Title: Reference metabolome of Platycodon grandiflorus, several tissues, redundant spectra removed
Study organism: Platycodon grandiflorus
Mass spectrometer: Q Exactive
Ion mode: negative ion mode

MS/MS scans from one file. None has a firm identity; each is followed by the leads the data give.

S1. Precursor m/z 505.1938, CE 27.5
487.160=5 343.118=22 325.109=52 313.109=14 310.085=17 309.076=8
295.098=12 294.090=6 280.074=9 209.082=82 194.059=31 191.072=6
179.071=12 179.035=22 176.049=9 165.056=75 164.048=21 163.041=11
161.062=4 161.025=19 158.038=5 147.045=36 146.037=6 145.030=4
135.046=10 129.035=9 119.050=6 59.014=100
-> Small ions: 59.014 C2H3O2-. Formula candidates: C23H29N4O9- (score 0.10, explains 100%).

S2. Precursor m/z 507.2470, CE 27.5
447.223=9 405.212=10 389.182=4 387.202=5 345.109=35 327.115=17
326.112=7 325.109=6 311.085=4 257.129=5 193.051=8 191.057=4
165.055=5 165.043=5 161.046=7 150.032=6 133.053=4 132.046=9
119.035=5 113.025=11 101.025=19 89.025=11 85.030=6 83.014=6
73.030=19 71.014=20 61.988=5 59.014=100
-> Small ions: 113.025 C5H5O3-, 101.025 C4H5O3-, 89.025 C3H5O3-, 85.030 C4H5O2-, 83.014 C4H3O2-, 73.030 C3H5O2-, 71.014 C3H3O2-, 59.014 C2H3O2-.

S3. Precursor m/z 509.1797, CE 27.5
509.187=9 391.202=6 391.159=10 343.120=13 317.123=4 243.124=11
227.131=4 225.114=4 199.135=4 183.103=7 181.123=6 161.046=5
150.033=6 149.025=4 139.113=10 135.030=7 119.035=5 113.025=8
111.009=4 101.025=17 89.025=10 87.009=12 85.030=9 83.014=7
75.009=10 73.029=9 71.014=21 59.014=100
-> Small ions: 139.113 C9H15O-, 113.025 C5H5O3-, 101.025 C4H5O3-, 89.025 C3H5O3-, 87.009 C3H3O3-, 85.030 C4H5O2-, 83.014 C4H3O2-, 75.009 C2H3O3-, 73.029 C3H5O2-, 71.014 C3H3O2-, 59.014 C2H3O2-.

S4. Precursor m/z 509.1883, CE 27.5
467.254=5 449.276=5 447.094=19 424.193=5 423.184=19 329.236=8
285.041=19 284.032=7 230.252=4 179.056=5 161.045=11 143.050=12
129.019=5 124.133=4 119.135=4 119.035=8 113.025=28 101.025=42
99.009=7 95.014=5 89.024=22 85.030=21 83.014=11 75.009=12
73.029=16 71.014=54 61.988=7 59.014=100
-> C21H33O14-; most likely C21H34O14 as [M-H]-. No structure assigned. Confidence 0.78.
Fragment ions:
- 179.056 C6H11O6-
- 161.045 C6H9O5-
- 143.050 C10H7O-
- 129.019 C5H5O4-
- 119.035 C4H7O4-
- 113.025 C5H5O3-
- 101.025 C4H5O3-
- 99.009 C4H3O3-
- 95.014 C5H3O2-
- 89.024 C3H5O3-
- 85.030 C4H5O2-
- 83.014 C4H3O2-
- 75.009 C2H3O3-
- 73.029 C3H5O2-
- 71.014 C3H3O2-
- 59.014 C2H3O2-

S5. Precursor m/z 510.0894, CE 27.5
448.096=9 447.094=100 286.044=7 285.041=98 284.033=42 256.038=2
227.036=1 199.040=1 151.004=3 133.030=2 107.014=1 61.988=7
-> Formula candidates: C25H21ClN3O5S- (score 0.10, explains 100%).

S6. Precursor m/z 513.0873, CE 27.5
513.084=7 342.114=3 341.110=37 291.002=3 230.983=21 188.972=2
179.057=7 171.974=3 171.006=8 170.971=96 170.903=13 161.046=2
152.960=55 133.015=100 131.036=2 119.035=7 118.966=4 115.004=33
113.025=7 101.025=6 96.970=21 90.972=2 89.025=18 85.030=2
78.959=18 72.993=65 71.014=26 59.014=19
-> Small ions: 119.035 C4H7O4-, 115.004 C4H3O4-, 113.025 C5H5O3-, 101.025 C4H5O3-, 89.025 C3H5O3-, 72.993 C2HO3-, 71.014 C3H3O2-, 59.014 C2H3O2-. Formula candidates: C15H22N4O14P- (score 0.35, explains 89%).

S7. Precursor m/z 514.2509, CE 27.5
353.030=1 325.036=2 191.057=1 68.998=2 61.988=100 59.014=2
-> Formula candidates: C21H40NO13- (score 0.84, explains 76%).

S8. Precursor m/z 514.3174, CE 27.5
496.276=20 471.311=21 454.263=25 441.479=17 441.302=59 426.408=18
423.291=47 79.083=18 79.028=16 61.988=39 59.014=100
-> Tentative composition C30H44NO6-. Confidence 0.81.
Fragment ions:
- 441.302 C28H41O4- (loss of C2H3NO2)
- 423.291 C28H39O3- (loss of C2H5NO3)
- 59.014 C2H3O2-

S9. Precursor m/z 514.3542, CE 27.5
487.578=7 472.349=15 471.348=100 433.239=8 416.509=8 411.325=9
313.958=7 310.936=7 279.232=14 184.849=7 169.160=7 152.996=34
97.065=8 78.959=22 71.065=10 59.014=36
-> Tentative composition C31H48NO5-. Confidence 0.62.
Fragment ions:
- 471.348 C30H47O4- (loss of HNCO)
- 169.160 C11H21O-
- 97.065 C6H9O-
- 59.014 C2H3O2-

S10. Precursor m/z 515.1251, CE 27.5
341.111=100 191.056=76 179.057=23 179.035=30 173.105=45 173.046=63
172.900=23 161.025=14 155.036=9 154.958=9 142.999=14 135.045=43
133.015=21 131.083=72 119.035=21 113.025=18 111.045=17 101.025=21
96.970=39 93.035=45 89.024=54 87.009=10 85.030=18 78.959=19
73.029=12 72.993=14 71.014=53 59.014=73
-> Small ions: 173.105 C6H13N4O2-, 155.036 C7H7O4-, 142.999 C5H3O5-, 131.083 C5H11N2O2-, 119.035 C4H7O4-, 113.025 C5H5O3-, 111.045 C6H7O2-, 101.025 C4H5O3-, 93.035 C6H5O-, 89.024 C3H5O3-, 87.009 C3H3O3-, 85.030 C4H5O2-, 73.029 C3H5O2-, 72.993 C2HO3-, 71.014 C3H3O2-, 59.014 C2H3O2-.

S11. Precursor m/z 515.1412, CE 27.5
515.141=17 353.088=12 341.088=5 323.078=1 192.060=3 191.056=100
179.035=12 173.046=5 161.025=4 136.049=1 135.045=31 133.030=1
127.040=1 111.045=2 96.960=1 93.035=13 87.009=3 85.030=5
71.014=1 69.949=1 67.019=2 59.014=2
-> Tentatively O=C(C=Cc1ccc(OC2OC(CO)C(O)C(O)C2O)c(O)c1)OC1CC(O)(C(=O)O)CC(O)C1O or a related isomer (C22H28O14, [M-H]-). Confidence 0.53.
Fragment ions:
- 515.141 precursor
- 353.088 C16H17O9- (loss of C6H10O5)
- 341.088 C15H17O9- (loss of C7H10O5)
- 191.056 C7H11O6-
- 179.035 C9H7O4-
- 173.046 C7H9O5-
- 161.025 C9H5O3-
- 135.045 C8H7O2-
- 93.035 C6H5O-
- 85.030 C4H5O2-
Possible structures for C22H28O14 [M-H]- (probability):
- O=C(C=Cc1ccc(OC2OC(CO)C(O)C(O)C2O)c(O)c1)OC1CC(O)(C(=O)O)CC(O)C1O, p=0.34
- 4-O-(4-O-glucopyranosylcaffeoyl)quinic acid, O=C(C=Cc1ccc(OC2OC(CO)C(O)C(O)C2O)c(O)c1)OC1C(O)CC(O)(C(=O)O)CC1O, p=0.04
- none of these, p=0.62

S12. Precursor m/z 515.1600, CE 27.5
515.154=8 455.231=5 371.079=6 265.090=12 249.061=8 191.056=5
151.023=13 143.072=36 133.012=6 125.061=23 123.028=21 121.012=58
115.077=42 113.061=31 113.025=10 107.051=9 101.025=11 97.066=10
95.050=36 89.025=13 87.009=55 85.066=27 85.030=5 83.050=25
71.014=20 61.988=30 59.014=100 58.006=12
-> Small ions: 143.072 C7H11O3-, 125.061 C7H9O2-, 115.077 C6H11O2-, 113.061 C6H9O2-, 113.025 C5H5O3-, 107.051 C7H7O-, 101.025 C4H5O3-, 97.066 C6H9O-, 95.050 C6H7O-, 89.025 C3H5O3-, 87.009 C3H3O3-, 85.066 C5H9O-, 83.050 C5H7O-, 71.014 C3H3O2-, 59.014 C2H3O2-. Formula candidates: C23H31O11S- (score 0.42, explains 95%).

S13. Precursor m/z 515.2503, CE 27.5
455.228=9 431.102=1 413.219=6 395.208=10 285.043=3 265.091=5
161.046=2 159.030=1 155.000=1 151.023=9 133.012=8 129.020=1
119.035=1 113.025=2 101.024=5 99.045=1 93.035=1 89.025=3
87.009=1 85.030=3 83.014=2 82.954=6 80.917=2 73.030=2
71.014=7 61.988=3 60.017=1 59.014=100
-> Tentative composition C25H39O11-. Confidence 0.84.
Fragment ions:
- 455.228 C23H35O9- (loss of C2H4O2)
- 413.219 C21H33O8- (loss of C4H6O3)
- 395.208 C21H31O7- (loss of C4H8O4)
- 101.024 C4H5O3-
- 71.014 C3H3O2-
- 59.014 C2H3O2-

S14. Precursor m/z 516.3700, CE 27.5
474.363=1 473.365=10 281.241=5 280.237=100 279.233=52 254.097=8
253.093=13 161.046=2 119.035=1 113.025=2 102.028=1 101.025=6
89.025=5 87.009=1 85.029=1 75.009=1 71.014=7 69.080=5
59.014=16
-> Small ions: 101.025 C4H5O3-, 71.014 C3H3O2-, 59.014 C2H3O2-.

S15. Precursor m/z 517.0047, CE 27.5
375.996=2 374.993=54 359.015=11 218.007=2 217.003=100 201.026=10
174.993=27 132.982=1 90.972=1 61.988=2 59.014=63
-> Small ions: 59.014 C2H3O2-. Formula candidates: C17H13N2O15S- (score 0.13, explains 95%).

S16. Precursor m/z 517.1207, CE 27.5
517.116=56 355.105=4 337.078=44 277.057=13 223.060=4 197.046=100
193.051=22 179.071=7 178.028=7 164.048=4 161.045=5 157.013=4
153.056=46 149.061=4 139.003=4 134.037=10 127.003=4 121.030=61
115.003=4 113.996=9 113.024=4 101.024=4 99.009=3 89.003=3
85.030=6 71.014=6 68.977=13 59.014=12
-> Small ions: 153.056 C8H9O3-, 85.030 C4H5O2-, 71.014 C3H3O2-, 59.014 C2H3O2-.

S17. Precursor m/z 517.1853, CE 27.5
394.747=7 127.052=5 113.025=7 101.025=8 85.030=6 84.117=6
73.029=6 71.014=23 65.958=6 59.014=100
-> Tentative composition C24H34ClO10-. Confidence 0.70.
Fragment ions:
- 113.025 C5H5O3-
- 101.025 C4H5O3-
- 85.030 C4H5O2-
- 73.029 C3H5O2-
- 71.014 C3H3O2-
- 59.014 C2H3O2-

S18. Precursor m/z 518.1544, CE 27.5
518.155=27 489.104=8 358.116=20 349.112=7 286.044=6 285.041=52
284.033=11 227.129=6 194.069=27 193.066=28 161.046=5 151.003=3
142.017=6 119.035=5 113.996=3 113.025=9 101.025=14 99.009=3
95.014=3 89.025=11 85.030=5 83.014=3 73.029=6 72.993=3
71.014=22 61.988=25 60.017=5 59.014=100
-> Small ions: 113.025 C5H5O3-, 101.025 C4H5O3-, 89.025 C3H5O3-, 85.030 C4H5O2-, 73.029 C3H5O2-, 71.014 C3H3O2-, 59.014 C2H3O2-.

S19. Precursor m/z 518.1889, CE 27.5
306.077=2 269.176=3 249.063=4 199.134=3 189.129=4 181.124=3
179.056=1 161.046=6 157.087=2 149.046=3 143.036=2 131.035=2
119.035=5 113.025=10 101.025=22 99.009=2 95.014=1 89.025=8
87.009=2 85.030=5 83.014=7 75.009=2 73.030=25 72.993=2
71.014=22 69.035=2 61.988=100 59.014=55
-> Tentative composition C22H32NO13-. Confidence 0.83.
Fragment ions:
- 249.063 C9H13O8-
- 189.129 C13H17O-
- 161.046 C6H9O5-
- 119.035 C4H7O4-
- 113.025 C5H5O3-
- 101.025 C4H5O3-
- 89.025 C3H5O3-
- 85.030 C4H5O2-
- 83.014 C4H3O2-
- 73.030 C3H5O2-
- 71.014 C3H3O2-
- 59.014 C2H3O2-
